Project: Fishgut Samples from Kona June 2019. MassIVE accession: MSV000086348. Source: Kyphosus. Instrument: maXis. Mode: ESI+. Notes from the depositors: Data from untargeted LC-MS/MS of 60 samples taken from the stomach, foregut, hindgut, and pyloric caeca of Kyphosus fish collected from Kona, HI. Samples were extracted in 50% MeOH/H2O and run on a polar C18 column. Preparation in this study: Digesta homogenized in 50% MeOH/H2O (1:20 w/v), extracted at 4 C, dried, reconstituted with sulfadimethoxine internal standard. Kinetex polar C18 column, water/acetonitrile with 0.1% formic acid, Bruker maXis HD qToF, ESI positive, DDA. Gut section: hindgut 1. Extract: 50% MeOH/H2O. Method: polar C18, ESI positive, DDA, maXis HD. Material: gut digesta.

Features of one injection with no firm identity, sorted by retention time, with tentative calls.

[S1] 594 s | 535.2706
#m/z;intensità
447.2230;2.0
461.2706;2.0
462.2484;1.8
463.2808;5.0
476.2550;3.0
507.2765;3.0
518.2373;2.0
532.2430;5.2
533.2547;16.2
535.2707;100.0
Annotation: Neutral losses: CO to 507.2765, C2H2O3 to 461.2706.

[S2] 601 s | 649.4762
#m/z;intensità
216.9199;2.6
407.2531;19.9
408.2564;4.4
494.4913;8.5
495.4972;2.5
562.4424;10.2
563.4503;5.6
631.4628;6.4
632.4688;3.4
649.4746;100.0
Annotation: Ion C35H66N2NaO7+, likely [M+Na]+ of C35H66N2O7; structure open. Likely class: Carboxylic acids and derivatives. This scan alone may not settle the call. Estimated probability 0.92.
Chance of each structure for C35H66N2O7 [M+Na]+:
0.08 CCCCCCCCCCCCCCC(=O)OC(CCCCCCC)CCCCCCC(=O)NCC(=O)NC(CO)C(=O)O
0.06 CC(C)CCCCCCCCCCCC(=O)OC(CCCCCCCCCC(C)C)CC(=O)NCC(=O)NC(CO)C(=O)O (in silico)
0.06 NAGlySer 14:0/16:0, CCCCCCCCCCCCCC(=O)OC(CCCCCCCC)CCCCCCC(=O)NCC(=O)NC(CO)C(=O)O
0.04 CC(C)CCCCCCCCCCC(=O)OC(CCCCCCCCCCC(C)C)CC(=O)NCC(=O)NC(CO)C(=O)O (in silico)
0.76 none of these
Peak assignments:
m/z 649.4746 C35H66N2NaO7+ (precursor)
m/z 562.4424 C32H61NNaO5+ (C3H5NO2 lost)
m/z 407.2531 C20H36N2NaO5+

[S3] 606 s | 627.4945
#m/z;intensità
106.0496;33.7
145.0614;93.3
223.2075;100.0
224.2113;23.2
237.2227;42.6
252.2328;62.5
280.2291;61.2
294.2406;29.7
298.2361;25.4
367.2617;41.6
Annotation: The ion is C35H67N2O7+. This scan alone may not settle the call.

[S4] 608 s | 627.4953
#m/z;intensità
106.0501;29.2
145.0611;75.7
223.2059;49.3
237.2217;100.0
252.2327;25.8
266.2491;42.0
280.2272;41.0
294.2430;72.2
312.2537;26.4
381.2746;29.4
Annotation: Ion C35H67N2O7+, likely [M+H]+ of C35H66N2O7; structure open. Likely class: Carboxylic acids and derivatives. Estimated probability 0.99.
Chance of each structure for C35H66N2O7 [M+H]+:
0.10 NAGlySer 14:0/16:0, CCCCCCCCCCCCCC(=O)OC(CCCCCCCC)CCCCCCC(=O)NCC(=O)NC(CO)C(=O)O
0.05 CC(C)CCCCCCCCCCC(=O)OC(CCCCCCCCCCC(C)C)CC(=O)NCC(=O)NC(CO)C(=O)O (in silico)
0.04 CCCCCCCCCCCCCCC(=O)OC(CCCCCCC)CCCCCCC(=O)NCC(=O)NC(CO)C(=O)O
0.04 CCCCCCCCCCCCCC(=O)OC(CCCCCCCCCCCCC)CC(=O)NCC(=O)NC(CO)C(=O)O (in silico)
0.77 none of these
Peak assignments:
m/z 381.2746 C21H37N2O4+
m/z 312.2537 C18H34NO3+
m/z 294.2430 C18H32NO2+
m/z 280.2272 C17H30NO2+
m/z 252.2327 C16H30NO+
m/z 237.2217 C16H29O+
m/z 223.2059 C15H27O+
m/z 145.0611 C5H9N2O3+
m/z 106.0501 C3H8NO3+

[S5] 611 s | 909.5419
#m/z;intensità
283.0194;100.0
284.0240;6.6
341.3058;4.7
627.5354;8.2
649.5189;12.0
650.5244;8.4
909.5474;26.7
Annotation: Ion C47H83NaO13P+, likely [M+Na]+ of C47H83O13P; structure open. Estimated probability 0.84.
Peak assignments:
m/z 909.5474 C47H83NaO13P+ (precursor)
m/z 627.5354 C41H71O4+
m/z 341.3058 C21H41O3+
m/z 283.0194 C6H13NaO9P+

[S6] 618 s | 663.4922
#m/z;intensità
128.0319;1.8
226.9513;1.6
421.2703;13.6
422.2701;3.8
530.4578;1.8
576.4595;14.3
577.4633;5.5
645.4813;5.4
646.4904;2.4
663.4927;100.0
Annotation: Tentatively Topostin D (D640), CCCCCCCCCCCCCC(CC(=O)NCC(=O)NC(CO)C(=O)O)OC(=O)CCCCCCCCCCCC(C)C or a related isomer (C36H68N2O7, [M+Na]+). This scan alone may not settle the call. Estimated probability 0.51.
Chance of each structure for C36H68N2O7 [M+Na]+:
0.27 CC(C)CCCCCCCCCCCC(=O)OC(CCCCCCCCCCC(C)C)CC(=O)NCC(=O)NC(CO)C(=O)O
0.05 CC(C)CCCCCCCCCCCC(CC(=O)NCC(=O)NC(CO)C(=O)O)OC(=O)CCCCCCCCCCC(C)C (in silico)
0.04 Topostin D (D640), CCCCCCCCCCCCCC(CC(=O)NCC(=O)NC(CO)C(=O)O)OC(=O)CCCCCCCCCCCC(C)C
0.04 NAGlySer 15:0/16:0, CCCCCCCCCCCCCCC(=O)OC(CCCCCCCC)CCCCCCC(=O)NCC(=O)NC(CO)C(=O)O
0.60 none of these
Peak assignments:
m/z 663.4927 C36H68N2NaO7+ (precursor)
m/z 646.4904 C36H67N2NaO6+•
m/z 645.4813 C36H66N2NaO6+ (H2O lost)
m/z 576.4595 C33H63NNaO5+ (C3H5NO2 lost)
m/z 530.4578 C34H60NO3+
m/z 128.0319 C3H7NNaO3+

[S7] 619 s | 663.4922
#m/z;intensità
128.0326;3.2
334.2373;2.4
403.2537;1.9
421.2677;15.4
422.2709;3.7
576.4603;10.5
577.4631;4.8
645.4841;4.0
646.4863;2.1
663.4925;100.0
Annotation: Tentatively Topostin D (D640), CCCCCCCCCCCCCC(CC(=O)NCC(=O)NC(CO)C(=O)O)OC(=O)CCCCCCCCCCCC(C)C or a related isomer (C36H68N2O7, [M+Na]+). Likely class: Carboxylic acids and derivatives. Estimated probability 0.53.
Chance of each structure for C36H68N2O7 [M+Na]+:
0.30 CC(C)CCCCCCCCCCCC(=O)OC(CCCCCCCCCCC(C)C)CC(=O)NCC(=O)NC(CO)C(=O)O
0.11 Topostin D (D640), CCCCCCCCCCCCCC(CC(=O)NCC(=O)NC(CO)C(=O)O)OC(=O)CCCCCCCCCCCC(C)C
0.04 NAGlySer 15:0/16:0, CCCCCCCCCCCCCCC(=O)OC(CCCCCCCC)CCCCCCC(=O)NCC(=O)NC(CO)C(=O)O
0.03 CC(C)CCCCCCCCCCCC(CC(=O)NCC(=O)NC(CO)C(=O)O)OC(=O)CCCCCCCCCCC(C)C (in silico)
0.52 none of these
Peak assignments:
m/z 663.4925 C36H68N2NaO7+ (precursor)
m/z 645.4841 C36H66N2NaO6+ (H2O lost)
m/z 421.2677 C21H38N2NaO5+
m/z 334.2373 C20H32NO3+
m/z 128.0326 C3H7NNaO3+

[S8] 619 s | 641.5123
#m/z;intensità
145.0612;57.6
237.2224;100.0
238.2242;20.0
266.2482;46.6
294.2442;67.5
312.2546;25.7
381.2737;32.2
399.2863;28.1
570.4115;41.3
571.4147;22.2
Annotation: The ion is C36H69N2O7+.

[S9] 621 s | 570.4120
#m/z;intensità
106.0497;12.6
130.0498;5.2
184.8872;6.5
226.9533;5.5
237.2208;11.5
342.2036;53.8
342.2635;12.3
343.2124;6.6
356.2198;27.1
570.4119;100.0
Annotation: Small ions: 130.0498 C5H8NO3+, 106.0497 C3H8NO3+.

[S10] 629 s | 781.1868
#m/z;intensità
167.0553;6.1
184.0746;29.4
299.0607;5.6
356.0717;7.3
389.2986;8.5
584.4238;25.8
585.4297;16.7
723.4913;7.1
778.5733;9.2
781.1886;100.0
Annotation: Reads as siloxane background ion. This scan alone may not settle the call. Estimated probability 0.93.

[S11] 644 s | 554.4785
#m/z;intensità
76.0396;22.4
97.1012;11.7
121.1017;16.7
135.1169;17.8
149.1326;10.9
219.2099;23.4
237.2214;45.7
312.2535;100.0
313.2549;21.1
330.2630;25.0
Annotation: Tentatively CC(C)CCCCCCCCCCCC(=O)OC(CCCCCCCCCCC(C)C)CC(=O)NCC(=O)O or a related isomer (C33H63NO5, [M+H]+). Likely class: Carboxylic acids and derivatives. Estimated probability 0.52.
Chance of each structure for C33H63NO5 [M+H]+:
0.11 CC(C)CCCCCCCCCCCC(=O)OC(CCCCCCCCCCC(C)C)CC(=O)NCC(=O)O
0.08 Topostin B-553, CCCCCCCCCCCCCC(CC(=O)NCC(=O)O)OC(=O)CCCCCCCCCCCC(C)C
0.81 none of these
Peak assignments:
m/z 330.2630 C18H36NO4+
m/z 312.2535 C18H34NO3+
m/z 237.2214 C16H29O+
m/z 219.2099 C16H27+
m/z 149.1326 C11H17+
m/z 135.1169 C10H15+
m/z 121.1017 C9H13+
m/z 97.1012 C7H13+
m/z 76.0396 C2H6NO2+

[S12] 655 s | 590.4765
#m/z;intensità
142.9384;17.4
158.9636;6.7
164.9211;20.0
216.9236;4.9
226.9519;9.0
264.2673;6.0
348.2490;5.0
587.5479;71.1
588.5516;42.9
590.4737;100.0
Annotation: Ion formula probably C34H65NNaO5+. Much of the strong signal is not assigned to this ion.

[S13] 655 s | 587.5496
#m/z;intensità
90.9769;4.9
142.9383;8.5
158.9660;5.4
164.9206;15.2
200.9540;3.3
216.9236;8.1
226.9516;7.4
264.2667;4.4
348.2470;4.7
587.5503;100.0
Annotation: Reads as inorganic or metal-containing ion. Estimated probability 0.80.

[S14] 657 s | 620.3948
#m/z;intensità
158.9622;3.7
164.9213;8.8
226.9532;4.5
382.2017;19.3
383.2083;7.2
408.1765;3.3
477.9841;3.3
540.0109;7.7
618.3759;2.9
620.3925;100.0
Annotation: Ion formula probably C38H54NO6+. The call may need more than this one scan.

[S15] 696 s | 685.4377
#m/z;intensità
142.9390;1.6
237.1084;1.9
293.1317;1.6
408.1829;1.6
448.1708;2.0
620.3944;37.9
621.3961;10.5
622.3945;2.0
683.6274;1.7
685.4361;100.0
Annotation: Ion C42H63NaO4P+, likely [M+Na]+ of C42H63O4P; structure open. Another ion of the same compound would help confirm this. Estimated probability 0.71.
Peak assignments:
m/z 685.4361 C42H63NaO4P+ (precursor)
m/z 620.3944 C37H58NaO4P+•
m/z 293.1317 C23H17+

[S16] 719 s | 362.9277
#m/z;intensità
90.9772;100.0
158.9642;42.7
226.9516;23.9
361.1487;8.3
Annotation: Reads as inorganic or metal-containing ion. Estimated probability 0.80.

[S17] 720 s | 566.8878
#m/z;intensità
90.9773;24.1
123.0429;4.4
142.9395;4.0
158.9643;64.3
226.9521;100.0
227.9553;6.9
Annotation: Reads as inorganic or metal-containing ion. Estimated probability 0.80.

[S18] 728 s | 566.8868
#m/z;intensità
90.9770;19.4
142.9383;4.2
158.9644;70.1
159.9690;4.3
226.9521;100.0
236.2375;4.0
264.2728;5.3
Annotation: Reads as inorganic or metal-containing ion. Estimated probability 0.80.

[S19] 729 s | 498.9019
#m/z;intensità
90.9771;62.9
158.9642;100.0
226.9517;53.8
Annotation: Probably not a sample metabolite as such: salt cluster ion, C7H3O10F6Na6+. Estimated probability 0.96.

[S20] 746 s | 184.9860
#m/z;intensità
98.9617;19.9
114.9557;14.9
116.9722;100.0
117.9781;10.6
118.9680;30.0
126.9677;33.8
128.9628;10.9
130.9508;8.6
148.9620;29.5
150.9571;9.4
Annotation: Reads as inorganic or metal-containing ion. Estimated probability 0.80.

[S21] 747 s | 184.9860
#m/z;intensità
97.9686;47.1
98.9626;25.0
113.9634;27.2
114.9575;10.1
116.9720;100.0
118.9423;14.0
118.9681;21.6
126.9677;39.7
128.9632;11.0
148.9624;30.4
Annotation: Reads as inorganic or metal-containing ion. Estimated probability 0.80.

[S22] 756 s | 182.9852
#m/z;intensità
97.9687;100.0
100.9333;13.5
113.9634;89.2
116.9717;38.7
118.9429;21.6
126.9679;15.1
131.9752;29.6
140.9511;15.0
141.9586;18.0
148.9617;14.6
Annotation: Reads as inorganic or metal-containing ion. Estimated probability 0.80.
